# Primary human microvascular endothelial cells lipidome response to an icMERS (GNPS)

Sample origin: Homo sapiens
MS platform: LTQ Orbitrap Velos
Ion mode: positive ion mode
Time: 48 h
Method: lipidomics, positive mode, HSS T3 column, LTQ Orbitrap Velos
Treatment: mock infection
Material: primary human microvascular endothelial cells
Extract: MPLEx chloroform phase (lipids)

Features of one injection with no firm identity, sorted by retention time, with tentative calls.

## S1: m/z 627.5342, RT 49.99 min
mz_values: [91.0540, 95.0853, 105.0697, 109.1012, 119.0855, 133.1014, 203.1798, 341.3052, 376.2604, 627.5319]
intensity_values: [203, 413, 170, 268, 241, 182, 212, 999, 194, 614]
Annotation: Tentative composition C41H71O4+.
Annotated peaks: 91.0540 = C7H7+; 95.0853 = C7H11+; 105.0697 = C8H9+; 109.1012 = C8H13+; 119.0855 = C9H11+; 133.1014 = C10H13+; 203.1798 = C15H23+; 341.3052 = C21H41O3+; 376.2604 = C23H36O4+•; 627.5319 = precursor

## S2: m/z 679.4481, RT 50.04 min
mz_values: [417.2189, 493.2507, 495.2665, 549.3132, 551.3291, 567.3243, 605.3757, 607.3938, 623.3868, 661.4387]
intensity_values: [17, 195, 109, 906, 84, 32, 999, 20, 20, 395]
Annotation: Neutral losses: H2O to 661.4387. Candidate ion formulas, none certain: C42H64O5P+ (score 0.41, explains 100%); C49H59O2+ (score 0.38, explains 100%); C32H63N4O11+ (score 0.13, explains 100%). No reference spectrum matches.

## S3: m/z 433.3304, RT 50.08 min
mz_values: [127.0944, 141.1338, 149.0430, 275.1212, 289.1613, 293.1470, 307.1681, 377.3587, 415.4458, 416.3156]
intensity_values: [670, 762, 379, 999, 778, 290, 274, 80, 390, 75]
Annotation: Tentative composition C27H45O4+. A better scan would help confirm this. Much of the strong signal is not assigned to this ion.

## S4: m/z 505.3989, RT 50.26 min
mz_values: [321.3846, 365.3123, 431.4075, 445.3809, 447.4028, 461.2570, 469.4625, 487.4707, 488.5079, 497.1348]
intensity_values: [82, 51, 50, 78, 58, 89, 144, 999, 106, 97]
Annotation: Tentative composition C30H53N2O4+. A better scan would help confirm this. Much of the strong signal is not assigned to this ion.

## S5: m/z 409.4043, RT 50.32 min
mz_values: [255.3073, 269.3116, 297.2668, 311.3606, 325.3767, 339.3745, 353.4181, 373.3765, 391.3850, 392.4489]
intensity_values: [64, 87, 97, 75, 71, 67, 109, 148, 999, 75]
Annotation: Ion formula C27H53O2+; adduct and structure open. A better scan would help confirm this. Much of the strong signal is not assigned to this ion.

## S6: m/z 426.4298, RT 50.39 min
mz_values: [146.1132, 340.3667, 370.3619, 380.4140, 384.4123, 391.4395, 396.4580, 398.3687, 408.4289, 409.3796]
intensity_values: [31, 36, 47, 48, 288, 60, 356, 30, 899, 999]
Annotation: Ion formula C27H56NO2+; adduct and structure open. A better scan would help confirm this. Much of the strong signal is not assigned to this ion.

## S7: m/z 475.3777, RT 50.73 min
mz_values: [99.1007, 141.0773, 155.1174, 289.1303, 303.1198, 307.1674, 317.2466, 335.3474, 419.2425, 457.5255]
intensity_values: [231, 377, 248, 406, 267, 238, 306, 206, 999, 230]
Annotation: Tentative composition C30H51O4+. A better scan would help confirm this. Much of the strong signal is not assigned to this ion.

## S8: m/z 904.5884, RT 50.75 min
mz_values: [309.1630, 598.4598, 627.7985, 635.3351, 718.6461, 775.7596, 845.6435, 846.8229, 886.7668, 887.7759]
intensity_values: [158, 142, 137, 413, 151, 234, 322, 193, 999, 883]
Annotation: Tentative composition C47H87NO13P+. Much of the strong signal is not assigned to this ion.

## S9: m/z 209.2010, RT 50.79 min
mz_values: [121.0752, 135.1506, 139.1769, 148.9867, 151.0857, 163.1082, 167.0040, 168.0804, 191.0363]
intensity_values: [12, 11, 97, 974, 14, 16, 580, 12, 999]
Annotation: Ion formula C13H25N2+; adduct and structure open. A better scan would help confirm this. Much of the strong signal is not assigned to this ion.

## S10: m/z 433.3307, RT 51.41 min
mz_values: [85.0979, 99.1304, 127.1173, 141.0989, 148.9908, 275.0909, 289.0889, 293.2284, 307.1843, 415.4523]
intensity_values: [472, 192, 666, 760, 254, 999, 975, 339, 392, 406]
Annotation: Ion formula C27H45O4+; adduct and structure open. A better scan would help confirm this. Much of the strong signal is not assigned to this ion.

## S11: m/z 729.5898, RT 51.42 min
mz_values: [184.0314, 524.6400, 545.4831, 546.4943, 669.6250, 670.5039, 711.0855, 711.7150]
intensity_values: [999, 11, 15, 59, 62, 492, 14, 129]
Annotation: Tentative composition C41H82N2O6P+. A better scan would help confirm this.

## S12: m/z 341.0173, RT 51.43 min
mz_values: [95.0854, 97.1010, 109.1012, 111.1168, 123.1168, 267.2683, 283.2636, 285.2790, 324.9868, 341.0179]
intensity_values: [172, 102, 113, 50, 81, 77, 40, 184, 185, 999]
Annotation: Low-mass fragments fit 123.1168 C9H15+, 111.1168 C8H15+, 109.1012 C8H13+, 97.1010 C7H13+, 95.0854 C7H11+. No confident formula. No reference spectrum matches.

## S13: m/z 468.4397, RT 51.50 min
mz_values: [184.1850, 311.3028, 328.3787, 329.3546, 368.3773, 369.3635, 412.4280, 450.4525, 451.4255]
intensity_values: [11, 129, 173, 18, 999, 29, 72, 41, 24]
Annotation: Ion formula C29H58NO3+; adduct and structure open. A better scan would help confirm this. Much of the strong signal is not assigned to this ion.

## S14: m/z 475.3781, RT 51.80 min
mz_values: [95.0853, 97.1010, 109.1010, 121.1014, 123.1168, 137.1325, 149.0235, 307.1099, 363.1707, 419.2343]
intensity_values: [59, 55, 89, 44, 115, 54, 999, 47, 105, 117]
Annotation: Ion C30H51O4+, likely [M+H]+ of C30H50O4; structure open. Likely class: Benzene and substituted derivatives.
Annotated peaks: 95.0853 = C7H11+; 97.1010 = C7H13+; 109.1010 = C8H13+; 121.1014 = C9H13+; 123.1168 = C9H15+; 137.1325 = C10H17+; 149.0235 = C8H5O3+
Chance of each structure for C30H50O4 [M+H]+: Diundecyl phthalate, CCCCCCCCCCCOC(=O)c1ccccc1C(=O)OCCCCCCCCCCC 0.08; 2-docosoxycarbonylbenzoic acid, CCCCCCCCCCCCCCCCCCCCCCOC(=O)c1ccccc1C(=O)O 0.06; other 0.86

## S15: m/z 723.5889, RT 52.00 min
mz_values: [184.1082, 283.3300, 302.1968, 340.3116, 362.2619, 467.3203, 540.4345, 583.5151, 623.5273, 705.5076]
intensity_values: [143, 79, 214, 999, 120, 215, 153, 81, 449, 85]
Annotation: Ion C42H79N2O7+, likely [M+H]+ of C42H78N2O7; structure open. A better scan would help confirm this.
Annotated peaks: 302.1968 = C15H28NO5+; 340.3116 = C25H40+•; 362.2619 = C26H34O+•
Chance of each structure for C42H78N2O7 [M+H]+: CCCCCCCCCCCCCCCC(=O)OCCN1C(C)(C)CC(OC(=O)CCC(=O)OC2CC(C)(C)N(CCO)C(C)(C)C2)CC1(C)C (in silico) 0.12; other 0.88
